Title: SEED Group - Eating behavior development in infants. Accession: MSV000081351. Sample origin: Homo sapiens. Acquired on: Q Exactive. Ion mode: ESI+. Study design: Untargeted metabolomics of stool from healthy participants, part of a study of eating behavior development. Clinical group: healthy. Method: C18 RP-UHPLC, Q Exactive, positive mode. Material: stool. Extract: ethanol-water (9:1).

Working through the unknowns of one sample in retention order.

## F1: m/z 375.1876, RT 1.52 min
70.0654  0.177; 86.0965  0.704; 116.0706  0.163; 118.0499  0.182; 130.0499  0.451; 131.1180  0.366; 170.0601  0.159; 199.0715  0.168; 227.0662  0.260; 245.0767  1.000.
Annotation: Ion formula probably C15H27N4O7+.
Ranked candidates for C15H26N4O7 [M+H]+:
Leu-Gln-Asp, CC(C)CC(N)C(=O)NC(CCC(N)=O)C(=O)NC(CC(=O)O)C(=O)O 10%
Leu-Asn-Glu, CC(C)CC(N)C(=O)NC(CC(N)=O)C(=O)NC(CCC(=O)O)C(=O)O 5%
CC(C)CC(N)C(=O)NC(=O)CCC(N)C(=O)NC(CC(=O)O)C(=O)O (in silico) 4%
not listed 81%
Assigned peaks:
m/z 70.0654 C4H8N+
m/z 86.0965 C5H12N+
m/z 116.0706 C5H10NO2+
m/z 118.0499 C4H8NO3+
m/z 130.0499 C5H8NO3+
m/z 131.1180 C6H15N2O+
m/z 170.0601 C11H8NO+
m/z 199.0715 C8H11N2O4+
m/z 227.0662 C9H11N2O5+
m/z 245.0767 C9H13N2O6+

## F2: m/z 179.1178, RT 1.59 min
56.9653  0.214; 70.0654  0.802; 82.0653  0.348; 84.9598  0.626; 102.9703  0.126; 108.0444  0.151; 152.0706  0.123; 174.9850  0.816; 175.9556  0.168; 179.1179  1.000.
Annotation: Ion formula probably C10H15N2O+.

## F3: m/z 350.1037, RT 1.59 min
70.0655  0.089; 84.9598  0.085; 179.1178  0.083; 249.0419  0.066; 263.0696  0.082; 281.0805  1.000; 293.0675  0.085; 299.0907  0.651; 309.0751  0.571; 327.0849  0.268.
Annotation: Small ions: 70.0655 C4H8N+. Ranked ion formulas (unconfirmed): C20H16NO5+ 0.10. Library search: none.

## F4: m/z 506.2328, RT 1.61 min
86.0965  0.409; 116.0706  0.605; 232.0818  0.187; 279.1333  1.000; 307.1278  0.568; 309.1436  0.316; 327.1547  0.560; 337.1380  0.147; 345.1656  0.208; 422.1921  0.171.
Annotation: Likely formula C21H35N3O11 ([M+H]+, ion C21H36N3O11+). Class: Carboxylic acids and derivatives.
Ranked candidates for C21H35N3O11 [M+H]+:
CC(C)CC(NC(=O)C(CC(=O)O)NCC(=O)C(O)C(O)C(O)CO)C(=O)N1CCCC1C(=O)O (in silico) 8%
CCC(C)C(NC(=O)C(CC(=O)O)NCC(=O)C(O)C(O)C(O)CO)C(=O)N1CCCC1C(=O)O (in silico) 4%
not listed 88%
Assigned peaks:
m/z 86.0965 C5H12N+
m/z 116.0706 C5H10NO2+
m/z 232.0818 C9H14NO6+
m/z 279.1333 C14H19N2O4+
m/z 309.1436 C15H21N2O5+
m/z 327.1547 C15H23N2O6+
m/z 345.1656 C15H25N2O7+
m/z 422.1921 C20H28N3O7+ (CH8O4 lost)

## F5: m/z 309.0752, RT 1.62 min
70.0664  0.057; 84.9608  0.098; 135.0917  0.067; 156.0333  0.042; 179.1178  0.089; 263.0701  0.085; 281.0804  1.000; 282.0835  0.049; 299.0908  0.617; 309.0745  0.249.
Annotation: Ion formula probably C18H13O5+.
Assigned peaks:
m/z 263.0701 C17H11O3+ (CH2O2 lost)
m/z 281.0804 C17H13O4+ (CO lost)
m/z 309.0745 C18H13O5+ precursor

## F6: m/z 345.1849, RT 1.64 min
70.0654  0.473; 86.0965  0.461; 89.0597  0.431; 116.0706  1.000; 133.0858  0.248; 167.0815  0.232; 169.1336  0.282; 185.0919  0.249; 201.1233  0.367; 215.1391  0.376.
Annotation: Ion formula probably C15H26N3O6+. The selected precursor is its M+1 isotope peak.

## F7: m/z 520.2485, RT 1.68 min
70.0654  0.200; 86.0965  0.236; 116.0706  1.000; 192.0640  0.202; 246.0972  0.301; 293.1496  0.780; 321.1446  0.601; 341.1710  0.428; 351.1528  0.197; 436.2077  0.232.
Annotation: Small ions: 116.0706 C5H10NO2+, 86.0965 C5H12N+, 70.0654 C4H8N+. Commonly read as 86.0965 (leucine or isoleucine immonium), 70.0654 (proline immonium), though other structures fit. No formula scored well. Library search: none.

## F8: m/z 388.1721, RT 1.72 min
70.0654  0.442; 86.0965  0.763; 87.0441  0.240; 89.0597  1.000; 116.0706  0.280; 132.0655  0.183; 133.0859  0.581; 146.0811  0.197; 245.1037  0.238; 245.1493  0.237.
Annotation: Small ions: 146.0811 C6H12NO3+, 132.0655 C5H10NO3+, 116.0706 C5H10NO2+, 89.0597 C4H9O2+, 87.0441 C4H7O2+, 86.0965 C5H12N+, 70.0654 C4H8N+. Commonly read as 89.0597 (polyethylene glycol unit), 86.0965 (leucine or isoleucine immonium), 70.0654 (proline immonium), though other structures fit. Ranked ion formulas (unconfirmed): C16H26N3O8+ 0.45. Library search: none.

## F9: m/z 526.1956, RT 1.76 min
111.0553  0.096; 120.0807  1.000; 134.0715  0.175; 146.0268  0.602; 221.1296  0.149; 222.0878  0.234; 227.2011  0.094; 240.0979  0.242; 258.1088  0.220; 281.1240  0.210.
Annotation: Small ions: 134.0715 C7H8N3+, 120.0807 C8H10N+, 111.0553 C5H7N2O+. Commonly read as 120.0807 (phenylalanine immonium), though other structures fit. No formula scored well. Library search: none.

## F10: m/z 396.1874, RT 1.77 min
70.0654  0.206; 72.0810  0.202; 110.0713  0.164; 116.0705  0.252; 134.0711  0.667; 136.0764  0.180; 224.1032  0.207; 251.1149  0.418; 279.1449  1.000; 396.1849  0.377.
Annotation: Ion formula probably C17H26N5O6+.
Assigned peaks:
m/z 70.0654 C4H8N+
m/z 72.0810 C4H10N+
m/z 110.0713 C5H8N3+
m/z 116.0705 C5H10NO2+
m/z 134.0711 C7H8N3+
m/z 224.1032 C10H14N3O3+
m/z 279.1449 C13H19N4O3+
m/z 396.1849 C17H26N5O6+ precursor

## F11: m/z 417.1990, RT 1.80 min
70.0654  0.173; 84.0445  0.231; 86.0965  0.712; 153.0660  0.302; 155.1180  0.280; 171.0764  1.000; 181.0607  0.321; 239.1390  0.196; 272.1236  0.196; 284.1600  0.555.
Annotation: Likely formula C17H28N4O8 ([M+H]+, ion C17H29N4O8+).
Assigned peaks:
m/z 70.0654 C4H8N+
m/z 84.0445 C4H6NO+
m/z 86.0965 C5H12N+
m/z 153.0660 C7H9N2O2+
m/z 155.1180 C8H15N2O+
m/z 171.0764 C7H11N2O3+
m/z 181.0607 C8H9N2O3+
m/z 239.1390 C12H19N2O3+
m/z 272.1236 C11H18N3O5+
m/z 284.1600 C13H22N3O4+

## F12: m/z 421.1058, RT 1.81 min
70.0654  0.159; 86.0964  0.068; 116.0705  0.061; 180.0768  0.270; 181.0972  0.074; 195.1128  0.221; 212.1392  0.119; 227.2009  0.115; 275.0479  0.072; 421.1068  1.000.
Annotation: Losses from the precursor: C6H10O4 to 275.0479. Small ions: 116.0705 C5H10NO2+, 86.0964 C5H12N+, 70.0654 C4H8N+. Commonly read as 86.0964 (leucine or isoleucine immonium), 70.0654 (proline immonium), though other structures fit. No formula scored well. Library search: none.

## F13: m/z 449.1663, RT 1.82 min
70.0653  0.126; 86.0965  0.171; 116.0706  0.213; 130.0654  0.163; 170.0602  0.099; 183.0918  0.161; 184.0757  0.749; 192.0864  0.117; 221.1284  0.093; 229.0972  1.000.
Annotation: Small ions: 130.0654 C9H8N+, 116.0706 C5H10NO2+, 86.0965 C5H12N+, 70.0653 C4H8N+. Commonly read as 130.0654 (indole methylene), though other structures fit. Ranked ion formulas (unconfirmed): C20H25N4O8+ 0.49. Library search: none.

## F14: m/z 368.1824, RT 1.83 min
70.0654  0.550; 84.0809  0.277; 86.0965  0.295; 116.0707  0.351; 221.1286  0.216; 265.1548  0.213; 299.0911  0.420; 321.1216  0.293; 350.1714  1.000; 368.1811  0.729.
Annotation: Ion formula probably C17H26N3O6+. This scan alone may not settle the call.
Assigned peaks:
m/z 70.0654 C4H8N+
m/z 84.0809 C5H10N+
m/z 86.0965 C5H12N+
m/z 116.0707 C5H10NO2+
m/z 221.1286 C12H17N2O2+
m/z 265.1548 C14H21N2O3+
m/z 321.1216 C16H19NO6+•
m/z 350.1714 C17H24N3O5+ (H2O lost)
m/z 368.1811 C17H26N3O6+ precursor

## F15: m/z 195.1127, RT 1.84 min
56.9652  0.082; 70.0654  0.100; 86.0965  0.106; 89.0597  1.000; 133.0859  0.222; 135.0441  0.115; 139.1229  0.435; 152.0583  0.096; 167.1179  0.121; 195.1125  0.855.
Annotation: Likely formula C10H14N2O2 ([M+H]+, ion C10H15N2O2+).
Ranked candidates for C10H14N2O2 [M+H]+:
O=C1C2CCCN2C(=O)C2CCCN12 44%
CC(C)C1NC(=O)C2CC=CN2C1=O 20%
C=CCC1NC(=O)C2CCCN2C1=O 4%
not listed 32%
Assigned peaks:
m/z 70.0654 C4H8N+
m/z 86.0965 C5H12N+
m/z 135.0441 C8H7O2+ (C2H8N2 lost)
m/z 139.1229 C8H15N2+ (C2O2 lost)
m/z 167.1179 C9H15N2O+ (CO lost)
m/z 195.1125 C10H15N2O2+ precursor

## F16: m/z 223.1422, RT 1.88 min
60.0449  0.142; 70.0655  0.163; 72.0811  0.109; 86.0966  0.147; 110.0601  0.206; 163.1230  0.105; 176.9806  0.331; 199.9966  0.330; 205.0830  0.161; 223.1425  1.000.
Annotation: Ion formula probably C10H20N2NaO2+. Another ion of the same compound would help confirm this.
Assigned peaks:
m/z 60.0449 C2H6NO+
m/z 70.0655 C4H8N+
m/z 72.0811 C4H10N+
m/z 86.0966 C5H12N+
m/z 110.0601 C6H8NO+
m/z 163.1230 C10H15N2+ (H5NaO2 lost)
m/z 223.1425 C10H20N2NaO2+ precursor

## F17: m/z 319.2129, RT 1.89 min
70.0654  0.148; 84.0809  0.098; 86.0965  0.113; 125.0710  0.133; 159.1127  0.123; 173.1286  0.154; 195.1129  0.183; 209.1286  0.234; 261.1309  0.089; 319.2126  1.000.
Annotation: Small ions: 173.1286 C8H17N2O2+, 159.1127 C7H15N2O2+, 125.0710 C6H9N2O+, 86.0965 C5H12N+, 84.0809 C5H10N+, 70.0654 C4H8N+. Commonly read as 86.0965 (leucine or isoleucine immonium), 84.0809 (lysine or pipecolate immonium), 70.0654 (proline immonium), though other structures fit. Ranked ion formulas (unconfirmed): C17H27N4O2+ 0.26. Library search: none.

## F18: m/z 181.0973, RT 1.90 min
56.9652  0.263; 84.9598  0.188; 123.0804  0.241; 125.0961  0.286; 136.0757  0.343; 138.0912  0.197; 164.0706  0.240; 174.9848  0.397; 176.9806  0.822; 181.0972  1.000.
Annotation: Ion formula probably C9H13N2O2+.

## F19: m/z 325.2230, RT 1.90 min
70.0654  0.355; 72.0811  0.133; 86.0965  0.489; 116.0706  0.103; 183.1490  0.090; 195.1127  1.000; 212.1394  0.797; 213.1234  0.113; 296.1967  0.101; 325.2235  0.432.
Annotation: Ranked ion formulas (unconfirmed): C16H29N4O3+ 0.60. If right, neutral C16H28N4O3, [M+H]+. Assuming C16H29N4O3+: peaks explained: 296.1967 C15H26N3O3+, 213.1234 C10H17N2O3+, 212.1394 C10H18N3O2+, 195.1127 C10H15N2O2+, 183.1490 C10H19N2O+, 116.0706 C5H10NO2+, 86.0965 C5H12N+, 72.0811 C4H10N+, 70.0654 C4H8N+. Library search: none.

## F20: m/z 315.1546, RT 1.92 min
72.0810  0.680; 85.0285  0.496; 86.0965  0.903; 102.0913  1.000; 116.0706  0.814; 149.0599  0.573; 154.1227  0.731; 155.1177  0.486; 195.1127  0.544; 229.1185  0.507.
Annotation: Ion formula probably C14H23N2O6+.
Assigned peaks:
m/z 72.0810 C4H10N+
m/z 85.0285 C4H5O2+
m/z 86.0965 C5H12N+
m/z 102.0913 C5H12NO+
m/z 116.0706 C5H10NO2+
m/z 149.0599 C9H9O2+
m/z 154.1227 C9H16NO+
m/z 155.1177 C8H15N2O+
m/z 195.1127 C10H15N2O2+
m/z 229.1185 C10H17N2O4+ (C4H6O2 lost)

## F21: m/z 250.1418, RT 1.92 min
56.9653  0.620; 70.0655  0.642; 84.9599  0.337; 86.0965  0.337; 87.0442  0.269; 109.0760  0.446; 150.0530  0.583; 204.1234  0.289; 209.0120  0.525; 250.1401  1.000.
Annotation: Ion formula C12H21NNaO3+; adduct and structure open. Another ion of the same compound would help confirm this.

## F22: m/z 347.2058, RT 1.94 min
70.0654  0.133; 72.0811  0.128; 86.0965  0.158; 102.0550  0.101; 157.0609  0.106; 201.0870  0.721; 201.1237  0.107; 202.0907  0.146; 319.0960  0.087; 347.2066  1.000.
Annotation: Small ions: 157.0609 C6H9N2O3+, 102.0550 C4H8NO2+, 86.0965 C5H12N+, 72.0811 C4H10N+, 70.0654 C4H8N+. Commonly read as 86.0965 (leucine or isoleucine immonium), 70.0654 (proline immonium), though other structures fit. No formula scored well. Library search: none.

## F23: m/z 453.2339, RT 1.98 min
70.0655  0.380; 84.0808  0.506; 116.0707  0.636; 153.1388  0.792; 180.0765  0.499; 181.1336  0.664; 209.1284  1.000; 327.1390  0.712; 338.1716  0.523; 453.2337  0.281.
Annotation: Likely formula C21H32N4O7 ([M+H]+, ion C21H33N4O7+). Class: Polypeptides.
Assigned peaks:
m/z 70.0655 C4H8N+
m/z 84.0808 C5H10N+
m/z 116.0707 C5H10NO2+
m/z 153.1388 C9H17N2+
m/z 180.0765 C8H10N3O2+
m/z 181.1336 C10H17N2O+
m/z 209.1284 C11H17N2O2+
m/z 338.1716 C16H24N3O5+
m/z 453.2337 C21H33N4O7+ precursor

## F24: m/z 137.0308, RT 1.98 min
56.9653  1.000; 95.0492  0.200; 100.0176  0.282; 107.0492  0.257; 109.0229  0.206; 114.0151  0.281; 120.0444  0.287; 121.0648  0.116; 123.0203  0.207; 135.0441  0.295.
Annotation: No formula scored well. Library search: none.

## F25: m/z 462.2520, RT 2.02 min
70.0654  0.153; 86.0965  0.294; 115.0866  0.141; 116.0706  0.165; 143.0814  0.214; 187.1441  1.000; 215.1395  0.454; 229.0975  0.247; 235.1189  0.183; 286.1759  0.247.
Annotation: Small ions: 143.0814 C6H11N2O2+, 116.0706 C5H10NO2+, 115.0866 C5H11N2O+, 86.0965 C5H12N+, 70.0654 C4H8N+. Commonly read as 86.0965 (leucine or isoleucine immonium), 70.0654 (proline immonium), though other structures fit. No formula scored well. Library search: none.

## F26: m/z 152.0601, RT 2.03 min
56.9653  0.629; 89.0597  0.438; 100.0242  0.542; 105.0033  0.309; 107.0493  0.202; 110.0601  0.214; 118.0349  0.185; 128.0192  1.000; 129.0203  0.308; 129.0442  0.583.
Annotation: Small ions: 110.0601 C6H8NO+, 107.0493 C7H7O+, 89.0597 C4H9O2+. Commonly read as 89.0597 (polyethylene glycol unit), though other structures fit. No formula scored well. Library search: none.

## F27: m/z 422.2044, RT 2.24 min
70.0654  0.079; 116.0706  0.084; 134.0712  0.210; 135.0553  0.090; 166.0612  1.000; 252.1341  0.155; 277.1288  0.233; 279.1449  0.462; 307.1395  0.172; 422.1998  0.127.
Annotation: Small ions: 134.0712 C7H8N3+, 116.0706 C5H10NO2+, 70.0654 C4H8N+. Ranked ion formulas (unconfirmed): C19H28N5O6+ 0.08. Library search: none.

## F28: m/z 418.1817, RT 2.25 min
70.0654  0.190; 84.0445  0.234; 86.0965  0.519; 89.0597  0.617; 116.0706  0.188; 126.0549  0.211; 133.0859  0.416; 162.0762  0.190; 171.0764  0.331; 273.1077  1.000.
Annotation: Ion formula probably C17H28N3O9+.
Assigned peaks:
m/z 70.0654 C4H8N+
m/z 84.0445 C4H6NO+
m/z 86.0965 C5H12N+
m/z 89.0597 C4H9O2+
m/z 116.0706 C5H10NO2+
m/z 126.0549 C6H8NO2+
m/z 162.0762 C6H12NO4+
m/z 171.0764 C7H11N2O3+
m/z 273.1077 C11H17N2O6+

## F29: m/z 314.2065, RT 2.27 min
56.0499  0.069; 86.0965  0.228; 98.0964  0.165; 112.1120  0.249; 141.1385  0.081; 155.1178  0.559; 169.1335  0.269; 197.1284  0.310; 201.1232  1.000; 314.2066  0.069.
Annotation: Likely formula C15H27N3O4 ([M+H]+, ion C15H28N3O4+). Class: Carboxylic acids and derivatives.
Assigned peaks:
m/z 56.0499 C3H6N+
m/z 86.0965 C5H12N+
m/z 98.0964 C6H12N+
m/z 112.1120 C7H14N+
m/z 141.1385 C8H17N2+
m/z 155.1178 C8H15N2O+
m/z 169.1335 C9H17N2O+
m/z 197.1284 C10H17N2O2+
m/z 201.1232 C9H17N2O3+
m/z 314.2066 C15H28N3O4+ precursor

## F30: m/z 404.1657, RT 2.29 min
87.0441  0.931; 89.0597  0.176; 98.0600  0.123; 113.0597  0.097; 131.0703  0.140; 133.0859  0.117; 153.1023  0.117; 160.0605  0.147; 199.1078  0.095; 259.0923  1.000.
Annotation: Ranked ion formulas (unconfirmed): C16H26N3O9+ 0.72. Assuming C16H26N3O9+: fragment formulas: 259.0923 C10H15N2O6+, 199.1078 C9H15N2O3+, 160.0605 C6H10NO4+, 153.1023 C8H13N2O+, 131.0703 C6H11O3+, 113.0597 C6H9O2+, 98.0600 C5H8NO+, 89.0597 C4H9O2+, 87.0441 C4H7O2+. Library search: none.
